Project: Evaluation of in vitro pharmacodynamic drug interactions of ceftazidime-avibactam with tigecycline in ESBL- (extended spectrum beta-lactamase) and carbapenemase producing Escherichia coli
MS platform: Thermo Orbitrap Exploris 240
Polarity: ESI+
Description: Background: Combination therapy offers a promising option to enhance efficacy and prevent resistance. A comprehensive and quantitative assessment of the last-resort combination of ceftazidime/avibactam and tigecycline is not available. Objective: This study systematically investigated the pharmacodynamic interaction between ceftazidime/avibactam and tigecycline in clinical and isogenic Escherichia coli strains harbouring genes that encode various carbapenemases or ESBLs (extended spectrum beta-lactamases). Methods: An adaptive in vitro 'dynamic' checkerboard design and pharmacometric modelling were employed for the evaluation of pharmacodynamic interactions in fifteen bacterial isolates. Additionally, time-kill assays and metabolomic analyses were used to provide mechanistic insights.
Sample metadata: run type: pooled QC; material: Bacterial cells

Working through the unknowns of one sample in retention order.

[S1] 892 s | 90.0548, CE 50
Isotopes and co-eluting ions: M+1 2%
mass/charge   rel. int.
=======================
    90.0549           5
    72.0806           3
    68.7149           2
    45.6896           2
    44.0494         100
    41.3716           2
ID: [M+H]+ of C3H7NO2; best candidate, uncertain: Alanine, CC(N)C(=O)O. Class: Carboxylic acids and derivatives. Estimated probability 0.51.
Peaks:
  44.0494 C2H6N+
  90.0549 C3H8NO2+ (precursor)
Candidates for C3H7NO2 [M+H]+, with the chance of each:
  51% Alanine, CC(N)C(=O)O
  13% Sarcosine, CNCC(=O)O
  36% none of these

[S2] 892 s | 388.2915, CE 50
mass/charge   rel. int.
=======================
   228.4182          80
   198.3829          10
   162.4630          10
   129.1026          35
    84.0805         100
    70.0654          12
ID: Likely formula C18H37N5O4 ([M+H]+, ion C18H38N5O4+). Estimated probability 0.88.
Peaks:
  70.0654 C4H8N+
  84.0805 C5H10N+
  129.1026 C6H13N2O+

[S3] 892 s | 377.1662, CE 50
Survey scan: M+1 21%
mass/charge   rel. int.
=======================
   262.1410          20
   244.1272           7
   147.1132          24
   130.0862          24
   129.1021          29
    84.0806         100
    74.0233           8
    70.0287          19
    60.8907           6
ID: [M+H]+ of C14H24N4O8; a weak lead is Lys-Asp-Asp, NCCCCC(N)C(=O)NC(CC(=O)O)C(=O)NC(CC(=O)O)C(=O)O or something close to it. Estimated probability 0.50.
Peaks:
  70.0287 C3H4NO+
  74.0233 C2H4NO2+
  84.0806 C5H10N+
  129.1021 C6H13N2O+
  130.0862 C6H12NO2+
  147.1132 C6H15N2O2+

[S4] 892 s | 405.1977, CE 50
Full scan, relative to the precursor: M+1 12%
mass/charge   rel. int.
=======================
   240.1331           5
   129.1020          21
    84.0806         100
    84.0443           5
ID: [M+H]+ of C16H28N4O8; a weak lead is Lys-Glu-Glu, NCCCCC(N)C(=O)NC(CCC(=O)O)C(=O)NC(CCC(=O)O)C(=O)O or something close to it. Estimated probability 0.51.
Peaks:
  84.0443 C4H6NO+
  84.0806 C5H10N+
  129.1020 C6H13N2O+
  240.1331 C11H18N3O3+
Candidates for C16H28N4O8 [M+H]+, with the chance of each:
  18% Lys-Glu-Glu, NCCCCC(N)C(=O)NC(CCC(=O)O)C(=O)NC(CCC(=O)O)C(=O)O
  6% Glu-Lys-Glu, NCCCCC(NC(=O)C(N)CCC(=O)O)C(=O)NC(CCC(=O)O)C(=O)O
  76% none of these

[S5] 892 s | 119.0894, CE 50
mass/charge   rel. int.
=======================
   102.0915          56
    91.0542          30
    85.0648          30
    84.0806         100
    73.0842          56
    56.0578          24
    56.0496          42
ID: Mass differences fit CH2O2 to 73.0842. Formula: undetermined. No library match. The spectrum may be mixed.

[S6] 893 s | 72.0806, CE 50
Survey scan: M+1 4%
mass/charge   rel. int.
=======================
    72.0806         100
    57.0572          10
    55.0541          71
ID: The ion is C4H10N+. Possibly formed in the source. Estimated probability 1.00.
Peaks:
  55.0541 C4H7+
  72.0806 C4H10N+ (precursor)

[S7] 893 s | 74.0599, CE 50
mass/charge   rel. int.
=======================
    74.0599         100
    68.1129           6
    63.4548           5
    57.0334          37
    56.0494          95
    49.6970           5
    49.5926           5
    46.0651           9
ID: Likely formula C3H7NO ([M+H]+, ion C3H8NO+). Estimated probability 0.89.
Peaks:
  46.0651 C2H8N+
  56.0494 C3H6N+
  57.0334 C3H5O+
  74.0599 C3H8NO+ (precursor)
Candidates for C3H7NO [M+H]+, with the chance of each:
  39% Aminoacetone, CC(=O)CN
  9% Propanamide, CCC(N)=O
  3% 2-aminoprop-2-en-1-ol, C=C(N)CO
  49% none of these

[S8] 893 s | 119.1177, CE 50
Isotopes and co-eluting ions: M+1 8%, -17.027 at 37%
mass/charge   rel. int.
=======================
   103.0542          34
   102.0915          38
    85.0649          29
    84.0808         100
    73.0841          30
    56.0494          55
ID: Likely formula C5H14N2O ([M+H]+, ion C5H15N2O+). Estimated probability 0.82.
Peaks:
  56.0494 C3H6N+
  84.0808 C5H10N+
  102.0915 C5H12NO+
Candidates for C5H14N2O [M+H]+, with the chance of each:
  10% 3-Hydroxycadaverine, NCCC(O)CCN
  4% 1,4-diaminopentan-3-ol, CC(N)C(O)CCN
  86% none of these

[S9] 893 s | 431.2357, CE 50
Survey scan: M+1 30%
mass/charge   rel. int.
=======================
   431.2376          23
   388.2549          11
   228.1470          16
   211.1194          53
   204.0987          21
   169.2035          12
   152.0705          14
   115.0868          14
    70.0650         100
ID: Likely formula C16H30N8O6 ([M+H]+, ion C16H31N8O6+). Class: Polypeptides. A better scan would help confirm this. Estimated probability 0.92.
Peaks:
  70.0650 C4H8N+
  115.0868 C5H11N2O+
  152.0705 C8H10NO2+
  204.0987 C8H10N7+
  211.1194 C9H15N4O2+
  431.2376 C16H31N8O6+ (precursor)

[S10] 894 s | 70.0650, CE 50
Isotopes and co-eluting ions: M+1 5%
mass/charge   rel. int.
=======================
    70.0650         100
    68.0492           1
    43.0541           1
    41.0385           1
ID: The ion is C4H8N+. Possibly formed in the source. Estimated probability 0.99.
Peaks:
  41.0385 C3H5+
  43.0541 C3H7+
  70.0650 C4H8N+ (precursor)

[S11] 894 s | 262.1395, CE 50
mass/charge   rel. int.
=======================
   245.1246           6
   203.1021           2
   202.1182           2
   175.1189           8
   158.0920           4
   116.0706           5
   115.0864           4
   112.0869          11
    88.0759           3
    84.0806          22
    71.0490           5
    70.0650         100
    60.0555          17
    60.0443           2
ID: Likely formula C10H19N3O5 ([M+H]+, ion C10H20N3O5+). Class: Carboxylic acids and derivatives. Estimated probability 0.77. The spectrum may be mixed.
Peaks:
  70.0650 C4H8N+
  71.0490 C4H7O+
  84.0806 C5H10N+
  112.0869 C5H10N3+
  115.0864 C5H11N2O+
  116.0706 C5H10NO2+

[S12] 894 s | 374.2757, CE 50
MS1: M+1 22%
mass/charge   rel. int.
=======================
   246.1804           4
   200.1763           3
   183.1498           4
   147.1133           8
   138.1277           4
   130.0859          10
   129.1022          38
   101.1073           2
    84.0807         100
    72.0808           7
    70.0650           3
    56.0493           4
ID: [M+H]+ of C17H35N5O4; a weak lead is lysylvalyllysine, CC(C)C(NC(=O)C(N)CCCCN)C(=O)NC(CCCCN)C(=O)O or something close to it. Class: Polypeptides. Estimated probability 0.52.
Peaks:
  72.0808 C4H10N+
  84.0807 C5H10N+
  129.1022 C6H13N2O+
  130.0859 C6H12NO2+
  147.1133 C6H15N2O2+
  183.1498 C10H19N2O+
  246.1804 C11H24N3O3+
Candidates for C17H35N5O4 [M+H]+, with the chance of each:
  38% lysylvalyllysine, CC(C)C(NC(=O)C(N)CCCCN)C(=O)NC(CCCCN)C(=O)O
  62% none of these

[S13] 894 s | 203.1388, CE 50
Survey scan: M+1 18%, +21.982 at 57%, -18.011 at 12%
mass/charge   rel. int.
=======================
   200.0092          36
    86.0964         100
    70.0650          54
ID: Likely formula C9H18N2O3 ([M+H]+, ion C9H19N2O3+). Class: Carboxylic acids and derivatives. Estimated probability 0.70.
Peaks:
  70.0650 C4H8N+
  86.0964 C5H12N+
Candidates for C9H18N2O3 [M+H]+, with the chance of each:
  15% Leu-ala, CC(C)CC(N)C(=O)NC(C)C(=O)O
  5% Ala-Ile, CCC(C)C(NC(=O)C(C)N)C(=O)O
  5% H-ile-ala-oh, CCC(C)C(N)C(=O)NC(C)C(=O)O
  4% Ala-Leu, CC(C)CC(NC(=O)C(C)N)C(=O)O
  71% none of these

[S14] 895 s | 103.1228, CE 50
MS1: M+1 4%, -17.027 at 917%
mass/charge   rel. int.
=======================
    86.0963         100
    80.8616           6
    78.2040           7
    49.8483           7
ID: Likely formula C5H14N2 ([M+H]+, ion C5H15N2+). Class: Organonitrogen compounds. A better scan would help confirm this. Estimated probability 0.90.
Peaks:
  86.0963 C5H12N+
Candidates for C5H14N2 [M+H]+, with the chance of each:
  14% Cadaverine, NCCCCCN
  6% Dimethylaminopropylamine, CN(C)CCCN
  4% N-Isopropylethylenediamine, CC(C)NCCN
  3% N'-methyl-N'-propan-2-ylmethanediamine, CC(C)N(C)CN
  73% none of these

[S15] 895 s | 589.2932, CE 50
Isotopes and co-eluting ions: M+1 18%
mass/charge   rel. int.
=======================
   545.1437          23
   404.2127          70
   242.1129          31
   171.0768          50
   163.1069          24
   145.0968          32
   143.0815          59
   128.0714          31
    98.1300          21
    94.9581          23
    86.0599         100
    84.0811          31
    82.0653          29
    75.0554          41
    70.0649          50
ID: Ion formula probably C23H41N8O10+. Estimated probability 0.69.
Peaks:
  70.0649 C4H8N+
  75.0554 C2H7N2O+
  82.0653 C5H8N+
  84.0811 C5H10N+
  86.0599 C4H8NO+
  128.0714 C6H10NO2+
  143.0815 C6H11N2O2+
  145.0968 C6H13N2O2+
  163.1069 C6H15N2O3+
  171.0768 C7H11N2O3+
  242.1129 C10H16N3O4+
  404.2127 C16H30N5O7+

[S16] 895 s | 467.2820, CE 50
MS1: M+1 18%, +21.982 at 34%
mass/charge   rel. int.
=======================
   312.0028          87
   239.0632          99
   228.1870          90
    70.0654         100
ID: Ion formula probably C18H39N6O8+. Another ion of the same compound would help confirm this. Estimated probability 0.81.
Peaks:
  70.0654 C4H8N+

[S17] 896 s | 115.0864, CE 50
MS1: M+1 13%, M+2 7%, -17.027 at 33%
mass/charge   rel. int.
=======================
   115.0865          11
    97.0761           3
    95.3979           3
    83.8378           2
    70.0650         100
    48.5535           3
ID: The ion is C5H11N2O+. Class: Carboxylic acids and derivatives. Estimated probability 1.00.
Peaks:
  70.0650 C4H8N+
  115.0865 C5H11N2O+ (precursor)
Candidates, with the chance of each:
  27% 3-aminopiperidin-2-one, NC1CCCNC1=O as [M+H]+
  27% Ornithine, NCCCC(N)C(=O)O as [M+H-H2O]+
  7% prolinamide, NC(=O)C1CCCN1 as [M+H]+
  39% none of these

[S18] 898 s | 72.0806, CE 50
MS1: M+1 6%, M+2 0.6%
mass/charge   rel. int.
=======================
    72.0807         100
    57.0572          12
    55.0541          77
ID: The ion is C4H10N+. Possibly formed in the source. Estimated probability 1.00.
Peaks:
  55.0541 C4H7+
  72.0807 C4H10N+ (precursor)

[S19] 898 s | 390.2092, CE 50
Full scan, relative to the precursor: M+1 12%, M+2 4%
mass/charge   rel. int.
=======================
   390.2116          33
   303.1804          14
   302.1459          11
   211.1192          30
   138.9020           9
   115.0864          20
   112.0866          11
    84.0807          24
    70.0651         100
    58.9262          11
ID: Likely formula C14H27N7O6 ([M+H]+, ion C14H28N7O6+). Estimated probability 0.77.
Peaks:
  70.0651 C4H8N+
  84.0807 C5H10N+
  112.0866 C5H10N3+
  115.0864 C5H11N2O+
  211.1192 C9H15N4O2+
  302.1459 C11H20N5O5+
  390.2116 C14H28N7O6+ (precursor)

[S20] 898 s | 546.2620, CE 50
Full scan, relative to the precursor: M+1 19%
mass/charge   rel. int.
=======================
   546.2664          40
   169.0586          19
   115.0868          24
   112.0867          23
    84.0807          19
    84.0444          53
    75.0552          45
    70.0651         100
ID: Ion formula probably C20H36N9O9+. Estimated probability 0.90.
Peaks:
  70.0651 C4H8N+
  75.0552 C2H7N2O+
  84.0444 C4H6NO+
  84.0807 C5H10N+
  112.0867 C5H10N3+
  115.0868 C5H11N2O+
  546.2664 C20H36N9O9+ (precursor)

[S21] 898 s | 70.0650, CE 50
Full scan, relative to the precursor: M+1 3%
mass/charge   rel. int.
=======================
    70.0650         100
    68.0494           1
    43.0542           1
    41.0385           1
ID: The ion is C4H8N+. Estimated probability 0.99.
Peaks:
  41.0385 C3H5+
  43.0542 C3H7+
  70.0650 C4H8N+ (precursor)

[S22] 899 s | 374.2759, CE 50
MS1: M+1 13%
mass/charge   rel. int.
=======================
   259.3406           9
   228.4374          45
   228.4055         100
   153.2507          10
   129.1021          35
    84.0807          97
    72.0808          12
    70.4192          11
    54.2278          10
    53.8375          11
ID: The ion is C17H36N5O4+. Some main peaks are unassigned, so the spectrum may be mixed.
